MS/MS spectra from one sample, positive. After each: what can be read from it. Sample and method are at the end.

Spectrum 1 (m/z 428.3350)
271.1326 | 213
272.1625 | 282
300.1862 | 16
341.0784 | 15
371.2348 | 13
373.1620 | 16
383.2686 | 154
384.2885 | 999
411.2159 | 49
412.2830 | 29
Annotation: The ion is C24H46NO5+. This scan alone may not settle the call. It comes off at 892 s.

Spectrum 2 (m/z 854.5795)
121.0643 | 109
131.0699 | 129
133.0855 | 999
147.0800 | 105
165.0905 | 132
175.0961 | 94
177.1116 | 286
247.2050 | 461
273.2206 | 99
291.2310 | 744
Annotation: Tentatively CCCCCCCCCc1ccc(OCCOCCOCCOCCOCCOCCOCCOCCOCCOCCOCCOCCOCCOCCO)cc1 or a related isomer (C43H80O15, [M+NH4]+). It comes off at 892 s.
Structure candidates for C43H80O15 [M+NH4]+, most likely first: CCCCCCCCCc1ccc(OCCOCCOCCOCCOCCOCCOCCOCCOCCOCCOCCOCCOCCOCCO)cc1 (23%) | CCC(C)CCC(CC)c1ccc(OCCOCCOCCOCCOCCOCCOCCOCCOCCOCCOCCOCCOCCOCCO)cc1 (4%) | CCCCCCC(C)(C)c1ccc(OCCOCCOCCOCCOCCOCCOCCOCCOCCOCCOCCOCCOCCOCCO)cc1 (3%) | other (70%)
Annotated peaks: 121.0643 C8H9O+ | 131.0699 C6H11O3+ | 133.0855 C6H13O3+ | 147.0800 C10H11O+ | 165.0905 C10H13O2+ | 175.0961 C8H15O4+ | 177.1116 C8H17O4+ | 247.2050 C17H27O+ | 273.2206 C19H29O+ | 291.2310 C19H31O2+

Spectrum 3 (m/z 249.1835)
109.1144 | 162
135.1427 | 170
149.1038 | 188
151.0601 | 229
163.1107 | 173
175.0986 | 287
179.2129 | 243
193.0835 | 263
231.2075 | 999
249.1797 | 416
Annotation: The ion is C16H25O2+. This scan alone may not settle the call. Some main peaks are unassigned, so the spectrum may be mixed. It comes off at 895 s.

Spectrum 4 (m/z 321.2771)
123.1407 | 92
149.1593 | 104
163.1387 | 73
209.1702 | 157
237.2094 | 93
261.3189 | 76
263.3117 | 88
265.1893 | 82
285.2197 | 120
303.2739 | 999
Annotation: Best ion formula, uncertain: C21H37O2+. Some main peaks are unassigned, so the spectrum may be mixed. It comes off at 897 s.

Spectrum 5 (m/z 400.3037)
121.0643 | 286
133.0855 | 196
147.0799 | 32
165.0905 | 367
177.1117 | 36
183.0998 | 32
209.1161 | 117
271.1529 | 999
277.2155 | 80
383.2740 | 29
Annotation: Likely Triton X-45(n=4), CC(C)(C)CC(C)(C)c1ccc(OCCOCCOCCOCCO)cc1 (C22H38O5, [M+NH4]+). It comes off at 899 s.
Structure candidates for C22H38O5 [M+NH4]+, most likely first: Triton X-45(n=4), CC(C)(C)CC(C)(C)c1ccc(OCCOCCOCCOCCO)cc1 (74%) | CCCCCC(C)(C)c1ccc(OCCOCCOCCOCCO)cc1 (4%) | other (22%)
Annotated peaks: 121.0643 C8H9O+ | 165.0905 C10H13O2+ | 209.1161 C12H17O3+ | 271.1529 C14H23O5+ (*c1ccc(OCCOCCOCCOCCO)cc1)

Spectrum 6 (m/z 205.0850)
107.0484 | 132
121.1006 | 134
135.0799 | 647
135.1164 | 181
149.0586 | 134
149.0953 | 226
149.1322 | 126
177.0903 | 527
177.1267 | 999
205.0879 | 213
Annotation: Best ion formula, uncertain: C12H13O3+. It comes off at 899 s.
Annotated peaks: 107.0484 C7H7O+ (C5H6O2 lost) | 121.1006 C9H13+ (C3O3 lost) | 135.0799 C9H11O+ (C3H2O2 lost) | 149.0586 C9H9O2+ (C3H4O lost) | 149.0953 C10H13O+ (C2O2 lost) | 177.0903 C11H13O2+ (CO lost)

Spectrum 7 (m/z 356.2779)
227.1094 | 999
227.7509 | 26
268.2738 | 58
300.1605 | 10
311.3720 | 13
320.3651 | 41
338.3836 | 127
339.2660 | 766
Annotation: The ion is C20H38NO4+. This scan alone may not settle the call. Some main peaks are unassigned, so the spectrum may be mixed. It comes off at 900 s.

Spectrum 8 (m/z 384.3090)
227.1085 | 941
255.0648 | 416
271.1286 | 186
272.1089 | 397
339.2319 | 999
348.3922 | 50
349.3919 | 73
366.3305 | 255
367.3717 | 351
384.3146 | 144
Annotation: Best ion formula, uncertain: C22H42NO4+. This scan alone may not settle the call. Some main peaks are unassigned, so the spectrum may be mixed. It comes off at 904 s.

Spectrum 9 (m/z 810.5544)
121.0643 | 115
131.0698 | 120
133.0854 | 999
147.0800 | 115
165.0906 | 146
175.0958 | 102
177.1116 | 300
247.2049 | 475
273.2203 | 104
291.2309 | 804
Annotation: Tentatively CCCCCCCCCc1ccc(OCCOCCOCCOCCOCCOCCOCCOCCOCCOCCOCCOCCOCCO)cc1 or a related isomer (C41H76O14, [M+NH4]+). It comes off at 905 s.
Structure candidates for C41H76O14 [M+NH4]+, most likely first: CCCCCCCCCc1ccc(OCCOCCOCCOCCOCCOCCOCCOCCOCCOCCOCCOCCOCCO)cc1 (38%) | CCC(C)CCC(CC)c1ccc(OCCOCCOCCOCCOCCOCCOCCOCCOCCOCCOCCOCCOCCO)cc1 (6%) | CCCCCCC(C)(C)c1ccc(OCCOCCOCCOCCOCCOCCOCCOCCOCCOCCOCCOCCOCCO)cc1 (5%) | CCCCCC(C)(CC)c1ccc(OCCOCCOCCOCCOCCOCCOCCOCCOCCOCCOCCOCCOCCO)cc1 (4%) | other (47%)
Annotated peaks: 121.0643 C8H9O+ | 131.0698 C6H11O3+ | 133.0854 C6H13O3+ | 147.0800 C10H11O+ | 165.0906 C10H13O2+ | 175.0958 C8H15O4+ | 177.1116 C8H17O4+ | 247.2049 C17H27O+ | 273.2203 C19H29O+ | 291.2309 C19H31O2+

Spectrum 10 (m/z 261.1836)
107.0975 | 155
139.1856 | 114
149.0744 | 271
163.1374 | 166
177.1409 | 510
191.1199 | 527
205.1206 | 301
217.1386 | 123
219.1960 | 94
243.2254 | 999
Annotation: Best ion formula, uncertain: C17H25O2+. This scan alone may not settle the call. Some main peaks are unassigned, so the spectrum may be mixed. It comes off at 907 s.

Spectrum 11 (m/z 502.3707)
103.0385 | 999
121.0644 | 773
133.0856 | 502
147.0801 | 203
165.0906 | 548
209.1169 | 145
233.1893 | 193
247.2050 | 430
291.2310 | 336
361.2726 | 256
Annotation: Tentatively CCCCCCCCCc1ccc(OCCOCCOCCOCCOCCOCCO)cc1 or a related isomer (C27H48O7, [M+NH4]+). It comes off at 908 s.
Structure candidates for C27H48O7 [M+NH4]+, most likely first: CCCCCCCCCc1ccc(OCCOCCOCCOCCOCCOCCO)cc1 (21%) | CCCCCCC(C)(C)c1ccc(OCCOCCOCCOCCOCCOCCO)cc1 (9%) | other (70%)
Annotated peaks: 103.0385 C4H7O3+ | 121.0644 C8H9O+ | 147.0801 C10H11O+ | 165.0906 C10H13O2+ | 209.1169 C12H17O3+ | 233.1893 C16H25O+ | 247.2050 C17H27O+

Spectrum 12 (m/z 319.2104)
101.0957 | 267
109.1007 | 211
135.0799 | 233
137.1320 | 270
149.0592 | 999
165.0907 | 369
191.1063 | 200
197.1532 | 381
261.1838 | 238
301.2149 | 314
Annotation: Small ions: 137.1320 C10H17+, 109.1007 C8H13+. Ranked ion formulas (unconfirmed): C16H31O6+ 0.39. It comes off at 911 s.

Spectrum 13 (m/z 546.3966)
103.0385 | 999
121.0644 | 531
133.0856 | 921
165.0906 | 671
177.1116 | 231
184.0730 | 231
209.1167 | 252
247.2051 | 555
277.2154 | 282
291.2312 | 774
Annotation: Tentatively CCCCCCCCCc1ccc(OCCOCCOCCOCCOCCOCCOCCO)cc1 or a related isomer (C29H52O8, [M+NH4]+). It comes off at 915 s.
Structure candidates for C29H52O8 [M+NH4]+, most likely first: CCCCCCCCCc1ccc(OCCOCCOCCOCCOCCOCCOCCO)cc1 (21%) | CCCCCCC(C)(C)c1ccc(OCCOCCOCCOCCOCCOCCOCCO)cc1 (17%) | other (62%)
Annotated peaks: 103.0385 C4H7O3+ | 121.0644 C8H9O+ | 165.0906 C10H13O2+ | 184.0730 C9H12O4+• | 209.1167 C12H17O3+ | 247.2051 C17H27O+ | 277.2154 C18H29O2+ | 291.2312 C19H31O2+

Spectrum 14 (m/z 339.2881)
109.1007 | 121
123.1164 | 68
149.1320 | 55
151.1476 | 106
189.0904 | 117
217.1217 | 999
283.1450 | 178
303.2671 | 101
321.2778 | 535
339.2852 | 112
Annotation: Best ion formula, uncertain: C21H39O3+. Some main peaks are unassigned, so the spectrum may be mixed. It comes off at 918 s.

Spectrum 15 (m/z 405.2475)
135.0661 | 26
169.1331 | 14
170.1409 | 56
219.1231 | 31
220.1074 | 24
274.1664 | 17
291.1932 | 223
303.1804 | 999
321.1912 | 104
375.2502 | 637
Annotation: Ranked ion formulas (unconfirmed): C21H33N4O4+ 0.20. It comes off at 921 s.

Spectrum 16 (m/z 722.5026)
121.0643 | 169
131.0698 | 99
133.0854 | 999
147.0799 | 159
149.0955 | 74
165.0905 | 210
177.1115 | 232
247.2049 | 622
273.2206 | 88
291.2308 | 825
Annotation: Tentatively CCCCCCCCCc1ccc(OCCOCCOCCOCCOCCOCCOCCOCCOCCOCCOCCO)cc1 or a related isomer (C37H68O12, [M+NH4]+). Class: Phenol ethers. It comes off at 923 s.
Structure candidates for C37H68O12 [M+NH4]+, most likely first: CCCCCCCCCc1ccc(OCCOCCOCCOCCOCCOCCOCCOCCOCCOCCOCCO)cc1 (39%) | CCCCCCC(C)(C)c1ccc(OCCOCCOCCOCCOCCOCCOCCOCCOCCOCCOCCO)cc1 (5%) | CCC(C)CCC(CC)c1ccc(OCCOCCOCCOCCOCCOCCOCCOCCOCCOCCOCCO)cc1 (5%) | CCCCCC(C)(CC)c1ccc(OCCOCCOCCOCCOCCOCCOCCOCCOCCOCCOCCO)cc1 (4%) | other (47%)
Annotated peaks: 121.0643 C8H9O+ | 131.0698 C6H11O3+ | 133.0854 C6H13O3+ | 147.0799 C10H11O+ | 149.0955 C10H13O+ | 165.0905 C10H13O2+ | 177.1115 C8H17O4+ | 247.2049 C17H27O+ | 273.2206 C19H29O+ | 291.2308 C19H31O2+

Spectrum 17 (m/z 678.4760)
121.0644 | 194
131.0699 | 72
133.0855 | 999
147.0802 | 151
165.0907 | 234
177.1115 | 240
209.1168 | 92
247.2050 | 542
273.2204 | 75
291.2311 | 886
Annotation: Tentatively CCCCCCCCCc1ccc(OCCOCCOCCOCCOCCOCCOCCOCCOCCOCCO)cc1 or a related isomer (C35H64O11, [M+NH4]+). It comes off at 927 s.
Structure candidates for C35H64O11 [M+NH4]+, most likely first: CCCCCCCCCc1ccc(OCCOCCOCCOCCOCCOCCOCCOCCOCCOCCO)cc1 (28%) | CC(C)CC(C)CC(C)c1ccc(OCCOCCOCCOCCOCCOCCOCCOCCOCCOCCO)cc1 (6%) | CCC(C)CCC(CC)c1ccc(OCCOCCOCCOCCOCCOCCOCCOCCOCCOCCO)cc1 (6%) | CCCCCCC(C)(C)c1ccc(OCCOCCOCCOCCOCCOCCOCCOCCOCCOCCO)cc1 (4%) | CC(C)CCCCCCc1ccc(OCCOCCOCCOCCOCCOCCOCCOCCOCCOCCO)cc1 (3%) | other (53%)
Annotated peaks: 121.0644 C8H9O+ | 131.0699 C6H11O3+ | 133.0855 C6H13O3+ | 147.0802 C10H11O+ | 165.0907 C10H13O2+ | 177.1115 C8H17O4+ | 209.1168 C12H17O3+ | 247.2050 C17H27O+ | 273.2204 C19H29O+ | 291.2311 C19H31O2+

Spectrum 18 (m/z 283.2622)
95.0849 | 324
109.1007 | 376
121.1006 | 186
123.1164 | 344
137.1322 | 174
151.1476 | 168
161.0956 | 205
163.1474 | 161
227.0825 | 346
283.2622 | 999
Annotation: Likely formula C18H34O2 ([M+H]+, ion C18H35O2+). It comes off at 931 s.
Annotated peaks: 95.0849 C7H11+ | 109.1007 C8H13+ | 121.1006 C9H13+ | 123.1164 C9H15+ | 137.1322 C10H17+ | 151.1476 C11H19+ | 283.2622 C18H35O2+ precursor

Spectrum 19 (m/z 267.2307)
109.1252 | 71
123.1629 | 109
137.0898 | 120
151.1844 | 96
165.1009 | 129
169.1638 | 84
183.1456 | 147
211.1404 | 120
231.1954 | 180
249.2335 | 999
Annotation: The ion is C17H31O2+. This scan alone may not settle the call. Some main peaks are unassigned, so the spectrum may be mixed. It comes off at 934 s.

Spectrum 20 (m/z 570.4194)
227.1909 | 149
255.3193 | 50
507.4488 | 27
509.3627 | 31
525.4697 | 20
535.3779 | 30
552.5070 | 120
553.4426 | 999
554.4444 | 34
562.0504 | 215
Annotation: Best ion formula, uncertain: C28H60NO10+. This scan alone may not settle the call. Some main peaks are unassigned, so the spectrum may be mixed. It comes off at 935 s.

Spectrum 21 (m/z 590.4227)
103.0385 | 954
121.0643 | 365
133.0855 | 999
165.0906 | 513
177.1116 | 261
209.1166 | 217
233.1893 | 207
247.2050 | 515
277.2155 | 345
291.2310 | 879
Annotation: Tentatively CCCCCCCCCc1ccc(OCCOCCOCCOCCOCCOCCOCCOCCO)cc1 or a related isomer (C31H56O9, [M+NH4]+). It comes off at 936 s.
Structure candidates for C31H56O9 [M+NH4]+, most likely first: CCCCCCCCCc1ccc(OCCOCCOCCOCCOCCOCCOCCOCCO)cc1 (20%) | CCCCCCC(C)(C)c1ccc(OCCOCCOCCOCCOCCOCCOCCOCCO)cc1 (11%) | other (69%)
Annotated peaks: 103.0385 C4H7O3+ | 121.0643 C8H9O+ | 165.0906 C10H13O2+ | 209.1166 C12H17O3+ | 233.1893 C16H25O+ | 247.2050 C17H27O+ | 277.2155 C18H29O2+ | 291.2310 C19H31O2+

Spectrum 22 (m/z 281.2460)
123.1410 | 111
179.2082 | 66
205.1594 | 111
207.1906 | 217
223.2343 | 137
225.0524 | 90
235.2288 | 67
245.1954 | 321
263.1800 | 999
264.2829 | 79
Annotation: The ion is C18H33O2+. This scan alone may not settle the call. Some main peaks are unassigned, so the spectrum may be mixed. It comes off at 940 s.

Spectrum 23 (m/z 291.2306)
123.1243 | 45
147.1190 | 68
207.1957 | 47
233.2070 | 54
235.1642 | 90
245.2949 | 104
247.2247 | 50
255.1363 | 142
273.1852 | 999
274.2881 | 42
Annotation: The ion is C19H31O2+. This scan alone may not settle the call. Some main peaks are unassigned, so the spectrum may be mixed. It comes off at 944 s.

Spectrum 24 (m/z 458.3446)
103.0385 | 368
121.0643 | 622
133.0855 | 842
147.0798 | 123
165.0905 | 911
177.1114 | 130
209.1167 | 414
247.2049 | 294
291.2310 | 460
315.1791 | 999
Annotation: Tentatively CCCCCCC(C)(C)c1ccc(OCCOCCOCCOCCOCCO)cc1 or a related isomer (C25H44O6, [M+NH4]+). It comes off at 947 s.
Structure candidates for C25H44O6 [M+NH4]+, most likely first: CCCCCCC(C)(C)c1ccc(OCCOCCOCCOCCOCCO)cc1 (39%) | CCCCCCCCCc1ccc(OCCOCCOCCOCCOCCO)cc1 (16%) | other (45%)
Annotated peaks: 103.0385 C4H7O3+ | 121.0643 C8H9O+ | 147.0798 C10H11O+ | 165.0905 C10H13O2+ | 209.1167 C12H17O3+ | 247.2049 C17H27O+ | 315.1791 C16H27O6+

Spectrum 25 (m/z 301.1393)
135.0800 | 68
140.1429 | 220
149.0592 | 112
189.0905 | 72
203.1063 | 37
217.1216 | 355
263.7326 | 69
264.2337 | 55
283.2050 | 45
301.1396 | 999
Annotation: Best ion formula, uncertain: C16H22NaO4+. This spectrum alone may not be enough to confirm it. It comes off at 949 s.
Structure candidates for C16H22O4 [M+Na]+, most likely first: Dibutyl phthalate, CCCCOC(=O)c1ccccc1C(=O)OCCCC (14%) | Diisobutyl phthalate, CC(C)COC(=O)c1ccccc1C(=O)OCC(C)C (3%) | other (83%)
Annotated peaks: 135.0800 C9H11O+ | 149.0592 C9H9O2+ | 189.0905 C12H13O2+ | 203.1063 C13H15O2+ (C3H7NaO2 lost) | 217.1216 C14H17O2+ (C2H5NaO2 lost) | 301.1396 C16H22NaO4+ precursor

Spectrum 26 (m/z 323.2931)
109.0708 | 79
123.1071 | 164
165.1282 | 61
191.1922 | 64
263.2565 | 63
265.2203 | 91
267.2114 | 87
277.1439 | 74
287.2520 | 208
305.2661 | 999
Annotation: The ion is C21H39O2+. This scan alone may not settle the call. Some main peaks are unassigned, so the spectrum may be mixed. It comes off at 951 s.

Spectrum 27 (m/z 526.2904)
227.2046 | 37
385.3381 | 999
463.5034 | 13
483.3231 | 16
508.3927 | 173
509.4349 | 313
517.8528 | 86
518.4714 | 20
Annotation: The ion is C27H45NO7P+. This scan alone may not settle the call. Some main peaks are unassigned, so the spectrum may be mixed. It comes off at 953 s.

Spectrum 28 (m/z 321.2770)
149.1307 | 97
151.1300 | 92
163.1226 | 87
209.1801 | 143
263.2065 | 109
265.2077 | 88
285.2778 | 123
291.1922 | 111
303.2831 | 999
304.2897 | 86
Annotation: Best ion formula, uncertain: C21H37O2+. This scan alone may not settle the call. Some main peaks are unassigned, so the spectrum may be mixed. It comes off at 955 s.

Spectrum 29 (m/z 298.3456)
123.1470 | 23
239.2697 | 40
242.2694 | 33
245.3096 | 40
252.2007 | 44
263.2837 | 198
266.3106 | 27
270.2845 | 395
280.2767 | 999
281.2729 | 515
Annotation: Best ion formula, uncertain: C20H44N+. Some main peaks are unassigned, so the spectrum may be mixed. It comes off at 956 s.

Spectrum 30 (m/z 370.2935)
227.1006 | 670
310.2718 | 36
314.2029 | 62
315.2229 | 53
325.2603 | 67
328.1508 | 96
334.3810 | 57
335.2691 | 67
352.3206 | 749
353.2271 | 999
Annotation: The ion is C21H40NO4+. This scan alone may not settle the call. Some main peaks are unassigned, so the spectrum may be mixed. It comes off at 957 s.

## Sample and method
Species: Homo sapiens
Acquired on: LTQ Orbitrap Velos
Preparation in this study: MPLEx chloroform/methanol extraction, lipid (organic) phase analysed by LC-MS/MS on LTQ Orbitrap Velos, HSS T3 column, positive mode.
Extract: MPLEx chloroform phase (lipids)
Treatment: icMERS-CoV infection
Method: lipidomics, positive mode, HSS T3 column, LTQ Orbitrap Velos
Time: 12 h
Material: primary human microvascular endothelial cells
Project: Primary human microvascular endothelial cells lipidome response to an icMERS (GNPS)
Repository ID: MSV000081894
